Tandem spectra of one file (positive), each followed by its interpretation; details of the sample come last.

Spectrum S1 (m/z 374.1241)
90.9767 83
105.0338 80 C7H5O+
150.8744 33
163.0752 103 C10H11O2+
179.1442 28
190.9444 31
286.0714 80 C15H12NO5+
300.0869 102 C16H14NO5+
301.0904 34
314.0662 741 C16H12NO6+
314.1025 85 C17H16NO5+
314.1933 29
315.0697 116
318.0983 51 C16H16NO6+
325.9494 26
328.0823 74 C17H14NO6+
346.0926 999 C17H16NO7+
347.0957 179
Annotation: Ion formula probably C19H20NO7+. (p = 0.82). Retention 3.5 min.

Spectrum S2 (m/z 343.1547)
89.0598 41
90.9768 28
91.8908 25
97.0650 20
105.0337 684 C7H5O+
106.0370 61
123.0805 21
163.0756 999 C10H11O2+
164.0792 87
330.0980 133
Annotation: Tentatively Di(propylene glycol) dibenzoate, CC(COCC(C)OC(=O)c1ccccc1)OC(=O)c1ccccc1 (C20H22O5, [M+H]+). Likely class: Benzene and substituted derivatives. (p = 0.60). Retention 3.6 min.
Candidates for C20H22O5 [M+H]+, with the chance of each: Di(propylene glycol) dibenzoate, CC(COCC(C)OC(=O)c1ccccc1)OC(=O)c1ccccc1 (60%); 2-(2-benzoyloxypropoxy)propyl benzoate, CC(COC(=O)c1ccccc1)OCC(C)OC(=O)c1ccccc1 (11%); 3-(3-benzoyloxypropoxy)propyl benzoate, O=C(OCCCOCCCOC(=O)c1ccccc1)c1ccccc1 (10%); 2-(1-benzoyloxypropan-2-yloxy)propyl benzoate, CC(COC(=O)c1ccccc1)OC(C)COC(=O)c1ccccc1 (9%); not listed (10%)

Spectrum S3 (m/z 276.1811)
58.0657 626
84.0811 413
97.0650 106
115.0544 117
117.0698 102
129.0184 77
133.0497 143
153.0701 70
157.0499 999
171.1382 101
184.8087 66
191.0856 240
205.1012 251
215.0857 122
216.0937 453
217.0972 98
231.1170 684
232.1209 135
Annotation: Low-mass fragments fit 171.1382 C10H19O2+, 133.0497 C5H9O4+, 97.0650 C6H9O+, 84.0811 C5H10N+, 58.0657 C3H8N+. No formula scored well. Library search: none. Retention 3.6 min.

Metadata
MS platform: Q Exactive
Preparation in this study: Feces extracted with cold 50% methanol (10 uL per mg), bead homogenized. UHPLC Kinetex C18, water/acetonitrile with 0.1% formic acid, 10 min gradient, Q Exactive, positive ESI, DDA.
Method: C18 positive mode DDA Q Exactive
Run type: pooled QC
Study: Maternal Infant Mouse Antibiotics
